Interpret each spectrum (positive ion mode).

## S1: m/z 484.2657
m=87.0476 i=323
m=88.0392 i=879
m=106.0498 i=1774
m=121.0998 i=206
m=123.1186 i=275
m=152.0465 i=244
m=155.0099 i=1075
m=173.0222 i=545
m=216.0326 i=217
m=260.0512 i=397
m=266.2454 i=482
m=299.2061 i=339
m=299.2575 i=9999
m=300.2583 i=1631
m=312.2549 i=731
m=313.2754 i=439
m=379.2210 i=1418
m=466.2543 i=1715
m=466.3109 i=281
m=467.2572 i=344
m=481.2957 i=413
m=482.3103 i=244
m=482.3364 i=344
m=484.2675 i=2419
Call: A weak lead: LPS 15:0, C21H42NO9P, [M+H]+. Observed at 391 s.
Fragment ions: 484.2675: C21H43NO9P+ precursor; 466.2543: C21H41NO8P+ (H2O lost); 299.2575: C18H35O3+; 155.0099: C3H8O5P+; 106.0498: C3H8NO3+; 88.0392: C3H6NO2+

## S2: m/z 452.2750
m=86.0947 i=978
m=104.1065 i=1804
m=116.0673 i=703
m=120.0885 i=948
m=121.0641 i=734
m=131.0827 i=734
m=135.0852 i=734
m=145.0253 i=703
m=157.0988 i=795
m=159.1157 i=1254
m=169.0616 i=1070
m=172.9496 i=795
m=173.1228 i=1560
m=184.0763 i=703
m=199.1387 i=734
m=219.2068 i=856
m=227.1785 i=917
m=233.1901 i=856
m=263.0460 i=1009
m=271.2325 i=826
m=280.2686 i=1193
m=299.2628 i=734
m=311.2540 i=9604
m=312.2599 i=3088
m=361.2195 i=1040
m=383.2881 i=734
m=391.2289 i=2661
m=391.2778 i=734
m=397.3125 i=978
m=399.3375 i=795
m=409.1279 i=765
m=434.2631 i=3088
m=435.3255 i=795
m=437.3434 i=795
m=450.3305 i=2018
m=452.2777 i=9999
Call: Tentative composition C21H43NO7P+. Observed at 394 s.

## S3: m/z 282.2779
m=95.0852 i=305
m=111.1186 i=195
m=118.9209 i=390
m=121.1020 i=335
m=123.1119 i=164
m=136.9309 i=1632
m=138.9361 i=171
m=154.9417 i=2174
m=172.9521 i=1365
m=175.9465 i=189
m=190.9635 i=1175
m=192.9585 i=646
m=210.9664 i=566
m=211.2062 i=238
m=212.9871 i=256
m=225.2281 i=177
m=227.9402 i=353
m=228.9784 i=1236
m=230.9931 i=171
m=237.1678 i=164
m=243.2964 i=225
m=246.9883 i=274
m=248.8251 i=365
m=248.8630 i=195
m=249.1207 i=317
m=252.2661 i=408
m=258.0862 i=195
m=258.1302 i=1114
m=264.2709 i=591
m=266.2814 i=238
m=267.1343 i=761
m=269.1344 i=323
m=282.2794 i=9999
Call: Tentative composition C18H36NO+. This scan alone may not settle the call. Observed at 397 s.

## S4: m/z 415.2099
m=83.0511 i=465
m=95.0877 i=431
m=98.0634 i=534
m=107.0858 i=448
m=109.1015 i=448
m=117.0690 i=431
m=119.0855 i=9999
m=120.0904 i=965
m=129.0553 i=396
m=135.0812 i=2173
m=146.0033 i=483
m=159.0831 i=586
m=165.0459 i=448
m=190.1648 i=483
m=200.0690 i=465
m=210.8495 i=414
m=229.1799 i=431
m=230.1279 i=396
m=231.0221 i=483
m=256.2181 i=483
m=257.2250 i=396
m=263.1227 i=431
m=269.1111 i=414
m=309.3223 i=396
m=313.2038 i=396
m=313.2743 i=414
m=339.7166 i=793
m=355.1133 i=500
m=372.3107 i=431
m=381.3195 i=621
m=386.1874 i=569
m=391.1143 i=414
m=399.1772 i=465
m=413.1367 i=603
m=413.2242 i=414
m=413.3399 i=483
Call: Ion C24H31O6+, likely [M+H]+ of C24H30O6; structure open. This scan alone may not settle the call. Observed at 402 s.
Fragment ions: 399.1772: C23H27O6+ (CH4 lost); 229.1799: C13H25O3+; 119.0855: C9H11+; 117.0690: C9H9+; 109.1015: C8H13+; 107.0858: C8H11+

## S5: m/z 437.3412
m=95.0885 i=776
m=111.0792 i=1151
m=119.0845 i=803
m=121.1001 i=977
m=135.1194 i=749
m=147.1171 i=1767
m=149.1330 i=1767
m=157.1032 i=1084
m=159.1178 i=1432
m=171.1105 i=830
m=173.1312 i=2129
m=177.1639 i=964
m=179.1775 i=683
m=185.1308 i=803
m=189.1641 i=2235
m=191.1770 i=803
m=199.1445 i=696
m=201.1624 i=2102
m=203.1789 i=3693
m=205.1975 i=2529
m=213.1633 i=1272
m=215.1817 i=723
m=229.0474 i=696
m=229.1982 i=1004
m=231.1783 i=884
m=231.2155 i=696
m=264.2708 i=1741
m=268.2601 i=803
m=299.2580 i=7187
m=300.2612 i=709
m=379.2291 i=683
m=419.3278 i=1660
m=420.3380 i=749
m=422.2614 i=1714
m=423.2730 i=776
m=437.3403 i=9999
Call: Composition C30H45O2+; not identified further. Observed at 408 s.

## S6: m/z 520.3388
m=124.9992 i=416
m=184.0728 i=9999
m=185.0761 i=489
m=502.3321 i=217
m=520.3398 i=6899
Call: Likely the lipid LPC 18:2 (C26H50NO7P, [M+H]+). Observed at 409 s.
Fragment ions: 520.3398: C26H51NO7P+ precursor; 184.0728: C5H15NO4P+; 124.9992: C2H6O4P+

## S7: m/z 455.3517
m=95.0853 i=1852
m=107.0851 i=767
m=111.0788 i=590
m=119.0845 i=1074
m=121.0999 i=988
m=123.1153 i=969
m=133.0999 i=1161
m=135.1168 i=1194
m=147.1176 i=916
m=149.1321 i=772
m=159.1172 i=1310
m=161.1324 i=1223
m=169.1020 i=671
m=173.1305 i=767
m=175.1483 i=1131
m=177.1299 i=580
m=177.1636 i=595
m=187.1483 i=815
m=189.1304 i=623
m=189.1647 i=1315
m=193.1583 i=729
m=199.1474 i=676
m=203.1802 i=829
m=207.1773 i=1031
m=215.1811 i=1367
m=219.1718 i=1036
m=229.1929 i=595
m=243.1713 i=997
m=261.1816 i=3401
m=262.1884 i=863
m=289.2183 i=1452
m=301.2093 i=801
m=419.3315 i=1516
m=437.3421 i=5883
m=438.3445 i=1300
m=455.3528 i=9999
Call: Composition C30H47O3+; not identified further. This scan alone may not settle the call. Observed at 409 s.
Fragment ions: 455.3528: C30H47O3+ precursor; 437.3421: C30H45O2+ (H2O lost); 419.3315: C30H43O+ (2 H2O lost); 199.1474: C15H19+; 193.1583: C13H21O+; 187.1483: C14H19+; 177.1636: C13H21+; 175.1483: C13H19+; 161.1324: C12H17+; 159.1172: C12H15+; 149.1321: C11H17+; 135.1168: C10H15+; 133.0999: C10H13+; 121.0999: C9H13+; 119.0845: C9H11+; 107.0851: C8H11+; 95.0853: C7H11+
Candidates for C30H46O3 [M+H]+, with the chance of each: Betulonic acid, C=C(C)C1CCC2(C(=O)O)CCC3(C)C(CCC4C5(C)CCC(=O)C(C)(C)C5CCC43C)C12: 0.29; 3-Hydroxy-11-ursen-28,13-olide, CC1CCC23CCC4(C)C5(C)CCC6C(C)(C)C(O)CCC6(C)C5C=CC4(OC2=O)C3C1C: 0.03; not listed: 0.68

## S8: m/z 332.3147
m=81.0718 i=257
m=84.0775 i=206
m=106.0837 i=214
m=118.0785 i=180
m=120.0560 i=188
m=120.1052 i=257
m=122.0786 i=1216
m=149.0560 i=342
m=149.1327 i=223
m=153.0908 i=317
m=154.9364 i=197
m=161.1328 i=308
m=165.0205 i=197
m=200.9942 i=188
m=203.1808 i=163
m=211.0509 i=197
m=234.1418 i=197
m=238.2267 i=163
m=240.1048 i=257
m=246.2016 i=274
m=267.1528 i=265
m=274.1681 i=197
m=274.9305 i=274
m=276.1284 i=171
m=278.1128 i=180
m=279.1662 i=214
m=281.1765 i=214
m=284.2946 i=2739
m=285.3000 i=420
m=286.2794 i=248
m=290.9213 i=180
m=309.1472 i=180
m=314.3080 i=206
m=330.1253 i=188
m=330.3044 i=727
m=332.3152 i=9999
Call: Tentative composition C19H42NO3+. Observed at 410 s.

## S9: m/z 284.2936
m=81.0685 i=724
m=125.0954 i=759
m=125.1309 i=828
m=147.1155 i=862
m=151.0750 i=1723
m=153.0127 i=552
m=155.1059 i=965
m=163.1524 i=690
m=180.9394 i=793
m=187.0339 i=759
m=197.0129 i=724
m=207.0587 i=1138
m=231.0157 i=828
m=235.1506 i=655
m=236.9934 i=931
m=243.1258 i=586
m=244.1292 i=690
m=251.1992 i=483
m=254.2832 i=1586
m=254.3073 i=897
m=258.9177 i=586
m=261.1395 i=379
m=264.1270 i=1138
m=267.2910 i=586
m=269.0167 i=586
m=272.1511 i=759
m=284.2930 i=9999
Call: Tentative composition C18H38NO+. Observed at 412 s.

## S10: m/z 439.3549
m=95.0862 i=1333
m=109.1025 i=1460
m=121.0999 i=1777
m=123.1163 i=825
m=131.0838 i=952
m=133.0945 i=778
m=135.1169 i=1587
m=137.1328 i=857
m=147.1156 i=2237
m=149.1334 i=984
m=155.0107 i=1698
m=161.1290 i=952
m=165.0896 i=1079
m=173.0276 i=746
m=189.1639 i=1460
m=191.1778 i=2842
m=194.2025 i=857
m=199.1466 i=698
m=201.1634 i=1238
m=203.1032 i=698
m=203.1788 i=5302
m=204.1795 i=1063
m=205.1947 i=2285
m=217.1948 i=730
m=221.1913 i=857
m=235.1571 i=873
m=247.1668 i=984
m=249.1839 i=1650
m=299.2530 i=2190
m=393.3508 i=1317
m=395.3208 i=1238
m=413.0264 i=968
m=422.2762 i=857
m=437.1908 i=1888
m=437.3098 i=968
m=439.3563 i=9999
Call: Tentative composition C30H47O2+. Observed at 414 s.

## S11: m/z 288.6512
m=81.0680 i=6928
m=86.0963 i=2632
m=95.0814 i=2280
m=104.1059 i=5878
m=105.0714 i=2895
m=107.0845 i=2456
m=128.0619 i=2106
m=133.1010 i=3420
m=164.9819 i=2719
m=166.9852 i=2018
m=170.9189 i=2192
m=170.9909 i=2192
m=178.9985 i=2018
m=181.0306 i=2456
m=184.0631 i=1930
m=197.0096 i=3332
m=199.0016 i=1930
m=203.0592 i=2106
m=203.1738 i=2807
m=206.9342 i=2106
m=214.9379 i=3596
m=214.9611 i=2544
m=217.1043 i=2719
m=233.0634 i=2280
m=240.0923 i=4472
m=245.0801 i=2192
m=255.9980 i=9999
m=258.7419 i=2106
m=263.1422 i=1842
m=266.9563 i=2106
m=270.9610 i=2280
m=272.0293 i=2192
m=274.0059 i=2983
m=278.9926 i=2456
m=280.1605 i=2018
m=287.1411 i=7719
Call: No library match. No formula scored well. By mass alone: 86.0963 C5H12N+. Possible markers: 86.0963 (leucine or isoleucine immonium). Observed at 416 s.

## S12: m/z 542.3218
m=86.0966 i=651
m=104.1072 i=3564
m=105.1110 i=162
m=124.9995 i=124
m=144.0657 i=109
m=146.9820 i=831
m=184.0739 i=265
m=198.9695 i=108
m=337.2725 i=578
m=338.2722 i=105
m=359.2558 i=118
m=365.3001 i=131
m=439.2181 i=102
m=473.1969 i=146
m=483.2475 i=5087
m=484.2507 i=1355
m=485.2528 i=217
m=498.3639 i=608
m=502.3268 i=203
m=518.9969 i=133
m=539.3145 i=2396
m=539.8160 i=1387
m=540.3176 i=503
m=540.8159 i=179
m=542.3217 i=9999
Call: Likely the lipid LPC 18:2 (C26H50NO7P, [M+Na]+). Observed at 419 s.
Fragment ions: 542.3217: C26H50NNaO7P+ precursor; 483.2475: C23H41NaO7P+ (C3H9N lost); 337.2725: C21H37O3+; 146.9820: C2H5NaO4P+; 104.1072: C5H14NO+; 86.0966: C5H12N+

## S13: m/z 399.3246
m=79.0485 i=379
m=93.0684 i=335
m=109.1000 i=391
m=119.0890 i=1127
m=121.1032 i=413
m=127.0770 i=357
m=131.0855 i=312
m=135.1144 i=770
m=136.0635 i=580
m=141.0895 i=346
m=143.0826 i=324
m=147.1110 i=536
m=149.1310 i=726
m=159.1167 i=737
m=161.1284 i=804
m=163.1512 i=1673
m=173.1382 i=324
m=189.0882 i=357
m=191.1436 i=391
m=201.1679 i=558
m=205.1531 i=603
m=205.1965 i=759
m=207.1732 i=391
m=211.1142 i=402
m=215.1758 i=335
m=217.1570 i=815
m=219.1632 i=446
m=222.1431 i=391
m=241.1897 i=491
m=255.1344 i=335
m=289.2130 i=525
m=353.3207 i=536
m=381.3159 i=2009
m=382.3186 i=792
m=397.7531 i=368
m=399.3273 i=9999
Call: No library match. No formula scored well. By mass alone: 159.1167 C12H15+, 131.0855 C10H11+. Observed at 420 s.

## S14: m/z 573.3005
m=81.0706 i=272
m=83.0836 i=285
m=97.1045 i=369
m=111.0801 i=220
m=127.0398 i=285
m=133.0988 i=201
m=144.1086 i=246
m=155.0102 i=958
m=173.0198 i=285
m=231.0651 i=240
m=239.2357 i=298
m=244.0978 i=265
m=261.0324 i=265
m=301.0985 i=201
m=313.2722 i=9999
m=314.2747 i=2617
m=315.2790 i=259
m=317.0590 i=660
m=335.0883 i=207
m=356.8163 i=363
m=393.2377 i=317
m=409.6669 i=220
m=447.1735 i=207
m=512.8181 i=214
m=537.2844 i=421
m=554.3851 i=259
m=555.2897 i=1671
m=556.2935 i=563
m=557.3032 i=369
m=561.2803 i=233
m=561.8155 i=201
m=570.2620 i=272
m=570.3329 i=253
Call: A weak lead: LPI 16:0, C25H49O12P, [M+H]+. This scan alone may not settle the call. Observed at 423 s.
Fragment ions: 555.2897: C25H48O11P+ (H2O lost); 313.2722: C19H37O3+; 155.0102: C3H8O5P+

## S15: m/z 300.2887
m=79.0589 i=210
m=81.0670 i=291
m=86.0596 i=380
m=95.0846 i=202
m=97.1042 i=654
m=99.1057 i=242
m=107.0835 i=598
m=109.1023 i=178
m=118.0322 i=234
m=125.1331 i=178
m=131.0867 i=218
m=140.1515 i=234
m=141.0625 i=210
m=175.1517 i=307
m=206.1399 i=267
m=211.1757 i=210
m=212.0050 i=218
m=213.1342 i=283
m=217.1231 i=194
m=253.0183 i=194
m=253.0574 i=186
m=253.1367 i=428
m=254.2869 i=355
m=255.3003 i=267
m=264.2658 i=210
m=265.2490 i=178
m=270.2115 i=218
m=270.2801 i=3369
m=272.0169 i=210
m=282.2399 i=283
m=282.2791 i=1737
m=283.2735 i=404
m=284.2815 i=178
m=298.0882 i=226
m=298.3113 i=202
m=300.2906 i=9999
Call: Composition C18H38NO2+; not identified further. Observed at 425 s.

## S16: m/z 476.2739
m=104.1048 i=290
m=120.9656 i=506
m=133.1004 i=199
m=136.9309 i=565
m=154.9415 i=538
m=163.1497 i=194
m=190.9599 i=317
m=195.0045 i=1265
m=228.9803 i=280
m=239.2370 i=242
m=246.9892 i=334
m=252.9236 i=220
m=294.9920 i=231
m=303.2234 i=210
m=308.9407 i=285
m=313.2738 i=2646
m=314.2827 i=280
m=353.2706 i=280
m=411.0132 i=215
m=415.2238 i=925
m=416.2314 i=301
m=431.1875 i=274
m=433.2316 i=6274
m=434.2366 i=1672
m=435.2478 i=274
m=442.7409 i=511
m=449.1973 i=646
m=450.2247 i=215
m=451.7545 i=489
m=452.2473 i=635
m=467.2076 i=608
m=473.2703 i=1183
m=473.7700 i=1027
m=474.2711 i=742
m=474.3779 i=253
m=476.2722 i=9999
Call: A weak lead: LPE 16:0, C21H44NO7P, [M+Na]+. Observed at 429 s.
Fragment ions: 476.2722: C21H44NNaO7P+ precursor; 433.2316: C19H39NaO7P+ (C2H5N lost); 313.2738: C19H37O3+

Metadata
Source: Mus musculus
Mass spectrometer: Bruker impact HD (Q-TOF)
Sample: material: feces; time: embryonic day 17.5
Project: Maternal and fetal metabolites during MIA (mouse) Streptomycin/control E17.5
